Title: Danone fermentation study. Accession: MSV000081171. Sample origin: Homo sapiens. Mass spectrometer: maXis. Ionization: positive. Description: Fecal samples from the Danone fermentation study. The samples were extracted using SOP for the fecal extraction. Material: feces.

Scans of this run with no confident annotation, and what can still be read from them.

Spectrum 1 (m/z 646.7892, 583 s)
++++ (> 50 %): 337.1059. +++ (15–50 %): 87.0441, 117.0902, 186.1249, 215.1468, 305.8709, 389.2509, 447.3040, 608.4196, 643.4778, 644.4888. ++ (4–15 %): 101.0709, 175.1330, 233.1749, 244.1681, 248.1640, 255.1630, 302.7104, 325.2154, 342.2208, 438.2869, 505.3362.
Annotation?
Fragments with one fitting formula: 101.0709 C4H9N2O+, 87.0441 C4H7O2+. Formula: undetermined. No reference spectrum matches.

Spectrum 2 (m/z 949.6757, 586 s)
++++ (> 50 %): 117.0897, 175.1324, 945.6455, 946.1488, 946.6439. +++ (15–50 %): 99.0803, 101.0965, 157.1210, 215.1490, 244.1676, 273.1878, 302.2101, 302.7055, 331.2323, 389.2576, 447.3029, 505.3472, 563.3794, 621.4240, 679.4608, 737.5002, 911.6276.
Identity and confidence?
Fragments with one fitting formula: 101.0965 C6H13O+, 99.0803 C6H11O+. Formula: undetermined. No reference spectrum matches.

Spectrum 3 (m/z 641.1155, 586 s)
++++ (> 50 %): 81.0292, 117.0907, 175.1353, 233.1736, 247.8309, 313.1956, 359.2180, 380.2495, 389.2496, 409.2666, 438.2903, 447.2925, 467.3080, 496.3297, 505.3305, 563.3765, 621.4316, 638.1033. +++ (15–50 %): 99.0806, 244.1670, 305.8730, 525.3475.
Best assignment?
Best ion formula, uncertain: C30H25O16+. This scan alone may not settle the call. Much of the strong signal is not assigned to this ion.

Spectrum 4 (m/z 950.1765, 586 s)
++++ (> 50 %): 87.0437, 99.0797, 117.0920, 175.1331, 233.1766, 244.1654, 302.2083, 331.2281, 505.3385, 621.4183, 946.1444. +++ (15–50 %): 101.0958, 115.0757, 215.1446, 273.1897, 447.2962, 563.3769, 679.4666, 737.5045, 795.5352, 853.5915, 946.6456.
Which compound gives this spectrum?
Fragments with one fitting formula: 115.0757 C6H11O2+, 101.0958 C6H13O+, 87.0437 C4H7O2+. Formula: undetermined. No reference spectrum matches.

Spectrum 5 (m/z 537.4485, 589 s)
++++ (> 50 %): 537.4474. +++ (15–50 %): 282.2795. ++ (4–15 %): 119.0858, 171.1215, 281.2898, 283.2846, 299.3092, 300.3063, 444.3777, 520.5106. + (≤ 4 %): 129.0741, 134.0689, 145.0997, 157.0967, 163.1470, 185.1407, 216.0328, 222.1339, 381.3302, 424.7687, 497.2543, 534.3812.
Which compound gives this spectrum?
Fragments with one fitting formula: 157.0967 C7H13N2O2+, 119.0858 C9H11+. Formula: undetermined. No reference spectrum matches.

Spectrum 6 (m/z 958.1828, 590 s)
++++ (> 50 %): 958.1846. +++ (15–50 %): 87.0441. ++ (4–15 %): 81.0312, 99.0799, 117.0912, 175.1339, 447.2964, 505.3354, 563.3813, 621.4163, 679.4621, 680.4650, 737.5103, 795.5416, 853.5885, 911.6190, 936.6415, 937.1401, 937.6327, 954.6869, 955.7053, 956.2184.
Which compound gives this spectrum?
Fragments with one fitting formula: 117.0912 C6H13O2+, 87.0441 C4H7O2+. Formula: undetermined. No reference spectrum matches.

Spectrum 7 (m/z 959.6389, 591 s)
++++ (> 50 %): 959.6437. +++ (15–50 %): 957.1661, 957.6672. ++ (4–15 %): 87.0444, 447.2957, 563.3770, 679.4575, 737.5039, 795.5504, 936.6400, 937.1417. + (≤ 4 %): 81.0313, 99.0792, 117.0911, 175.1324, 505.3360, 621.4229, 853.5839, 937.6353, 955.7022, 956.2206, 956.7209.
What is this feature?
Fragments with one fitting formula: 117.0911 C6H13O2+, 87.0444 C4H7O2+. Formula: undetermined. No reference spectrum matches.

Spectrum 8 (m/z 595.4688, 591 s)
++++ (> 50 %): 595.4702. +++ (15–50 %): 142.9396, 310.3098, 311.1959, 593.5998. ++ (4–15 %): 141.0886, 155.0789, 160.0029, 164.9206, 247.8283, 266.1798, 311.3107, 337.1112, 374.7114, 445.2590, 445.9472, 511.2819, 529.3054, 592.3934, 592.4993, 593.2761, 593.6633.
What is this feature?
Best ion formula, uncertain: C39H63O4+. This scan alone may not settle the call. Much of the strong signal is not assigned to this ion.

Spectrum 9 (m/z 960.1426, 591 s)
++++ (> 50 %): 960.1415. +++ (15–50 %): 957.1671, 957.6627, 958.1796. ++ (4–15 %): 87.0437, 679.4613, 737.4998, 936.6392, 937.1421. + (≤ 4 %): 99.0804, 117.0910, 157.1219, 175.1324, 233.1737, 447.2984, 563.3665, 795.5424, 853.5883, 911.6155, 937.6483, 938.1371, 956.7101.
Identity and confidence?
Fragments with one fitting formula: 157.1219 C9H17O2+, 117.0910 C6H13O2+, 99.0804 C6H11O+, 87.0437 C4H7O2+. Formula: undetermined. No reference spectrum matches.

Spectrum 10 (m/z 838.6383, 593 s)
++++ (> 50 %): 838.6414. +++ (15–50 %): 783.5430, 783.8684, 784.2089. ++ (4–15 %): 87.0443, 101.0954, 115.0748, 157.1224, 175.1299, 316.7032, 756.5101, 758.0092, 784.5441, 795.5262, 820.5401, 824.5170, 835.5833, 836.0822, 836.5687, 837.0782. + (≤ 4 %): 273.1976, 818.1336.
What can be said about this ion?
Best ion formula, uncertain: C46H89NNaO10+. This ion alone may not settle the call.

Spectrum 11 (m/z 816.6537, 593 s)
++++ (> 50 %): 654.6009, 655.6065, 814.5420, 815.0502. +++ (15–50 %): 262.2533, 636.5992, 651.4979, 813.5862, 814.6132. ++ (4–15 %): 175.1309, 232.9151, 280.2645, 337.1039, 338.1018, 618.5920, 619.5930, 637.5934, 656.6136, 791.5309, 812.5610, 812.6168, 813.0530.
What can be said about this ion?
Ion formula C46H90NO10+; adduct and structure open. This scan alone may not settle the call.

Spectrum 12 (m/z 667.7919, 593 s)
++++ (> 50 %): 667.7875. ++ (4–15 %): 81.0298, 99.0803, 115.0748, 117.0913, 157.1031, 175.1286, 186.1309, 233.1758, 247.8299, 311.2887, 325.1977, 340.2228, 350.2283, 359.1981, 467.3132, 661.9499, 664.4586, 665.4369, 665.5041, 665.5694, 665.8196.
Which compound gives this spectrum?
Likely inorganic or metal-containing ion. This scan alone may not settle the call.

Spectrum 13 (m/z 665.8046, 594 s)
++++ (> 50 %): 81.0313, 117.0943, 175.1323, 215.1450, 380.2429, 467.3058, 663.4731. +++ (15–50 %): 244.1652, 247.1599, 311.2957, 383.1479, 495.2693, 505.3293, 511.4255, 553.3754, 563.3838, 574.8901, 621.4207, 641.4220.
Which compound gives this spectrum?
Likely inorganic or metal-containing ion. This scan alone may not settle the call.

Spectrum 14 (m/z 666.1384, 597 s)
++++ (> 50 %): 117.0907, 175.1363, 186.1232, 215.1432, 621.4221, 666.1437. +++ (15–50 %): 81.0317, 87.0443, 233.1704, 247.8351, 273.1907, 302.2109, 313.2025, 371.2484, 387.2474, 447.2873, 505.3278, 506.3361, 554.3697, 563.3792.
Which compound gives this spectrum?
Likely inorganic or metal-containing ion. This scan alone may not settle the call.

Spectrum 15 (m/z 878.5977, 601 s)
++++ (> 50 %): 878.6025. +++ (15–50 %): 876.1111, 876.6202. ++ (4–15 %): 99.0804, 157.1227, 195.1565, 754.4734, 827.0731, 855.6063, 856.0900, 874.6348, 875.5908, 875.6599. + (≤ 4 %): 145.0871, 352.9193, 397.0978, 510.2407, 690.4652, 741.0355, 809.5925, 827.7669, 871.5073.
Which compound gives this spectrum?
Fragments with one fitting formula: 157.1227 C9H17O2+, 99.0804 C6H11O+. Formula: undetermined. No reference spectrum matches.

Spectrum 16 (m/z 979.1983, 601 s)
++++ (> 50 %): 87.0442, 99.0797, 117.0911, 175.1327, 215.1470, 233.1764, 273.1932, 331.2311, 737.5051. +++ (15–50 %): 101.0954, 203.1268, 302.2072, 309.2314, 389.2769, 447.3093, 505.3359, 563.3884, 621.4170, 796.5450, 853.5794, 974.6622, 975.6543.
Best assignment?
Fragments with one fitting formula: 117.0911 C6H13O2+, 87.0442 C4H7O2+. Formula: undetermined. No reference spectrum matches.

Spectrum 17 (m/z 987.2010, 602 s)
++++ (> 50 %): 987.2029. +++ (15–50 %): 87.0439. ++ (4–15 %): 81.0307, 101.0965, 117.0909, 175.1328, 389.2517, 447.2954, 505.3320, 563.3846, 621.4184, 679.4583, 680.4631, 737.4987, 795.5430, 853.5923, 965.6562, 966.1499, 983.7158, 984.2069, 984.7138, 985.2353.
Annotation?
Fragments with one fitting formula: 117.0909 C6H13O2+, 101.0965 C6H13O+, 87.0439 C4H7O2+. Formula: undetermined. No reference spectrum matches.

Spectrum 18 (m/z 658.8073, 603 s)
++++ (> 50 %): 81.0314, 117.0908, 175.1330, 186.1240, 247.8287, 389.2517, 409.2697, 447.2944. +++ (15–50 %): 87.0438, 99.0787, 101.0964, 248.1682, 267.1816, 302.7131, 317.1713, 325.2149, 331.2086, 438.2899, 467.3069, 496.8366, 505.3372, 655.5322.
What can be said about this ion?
Fragments with one fitting formula: 117.0908 C6H13O2+, 101.0964 C6H13O+, 87.0438 C4H7O2+. Formula: undetermined. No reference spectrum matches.

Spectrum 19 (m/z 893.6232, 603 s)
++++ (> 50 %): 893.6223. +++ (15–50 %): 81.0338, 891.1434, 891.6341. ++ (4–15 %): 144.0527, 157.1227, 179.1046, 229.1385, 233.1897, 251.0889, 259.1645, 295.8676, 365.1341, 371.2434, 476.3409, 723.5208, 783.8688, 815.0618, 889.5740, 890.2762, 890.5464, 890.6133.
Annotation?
Fragments with one fitting formula: 157.1227 C9H17O2+, 81.0338 C5H5O+. Formula: undetermined. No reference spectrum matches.

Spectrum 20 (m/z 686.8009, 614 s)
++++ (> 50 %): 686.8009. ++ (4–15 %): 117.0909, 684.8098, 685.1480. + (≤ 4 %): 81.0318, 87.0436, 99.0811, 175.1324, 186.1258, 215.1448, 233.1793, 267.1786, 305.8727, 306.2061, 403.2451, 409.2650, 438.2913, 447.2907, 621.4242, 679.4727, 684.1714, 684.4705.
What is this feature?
Fragments with one fitting formula: 117.0909 C6H13O2+, 87.0436 C4H7O2+. Formula: undetermined. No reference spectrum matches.

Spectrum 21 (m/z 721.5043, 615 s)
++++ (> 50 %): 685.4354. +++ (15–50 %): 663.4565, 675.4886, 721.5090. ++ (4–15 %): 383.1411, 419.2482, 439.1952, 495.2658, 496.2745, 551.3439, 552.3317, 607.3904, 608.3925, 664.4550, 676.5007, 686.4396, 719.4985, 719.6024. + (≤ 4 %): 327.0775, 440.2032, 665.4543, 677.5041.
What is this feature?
Best ion formula, uncertain: C44H70N2O4P+. This ion alone may not settle the call.

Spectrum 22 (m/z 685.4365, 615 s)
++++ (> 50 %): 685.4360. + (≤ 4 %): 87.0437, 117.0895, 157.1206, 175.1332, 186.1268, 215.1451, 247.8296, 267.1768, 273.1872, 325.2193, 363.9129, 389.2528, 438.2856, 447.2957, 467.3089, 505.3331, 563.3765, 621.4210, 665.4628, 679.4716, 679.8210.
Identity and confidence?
Best ion formula, uncertain: C42H63NaO4P+. This ion alone may not settle the call.
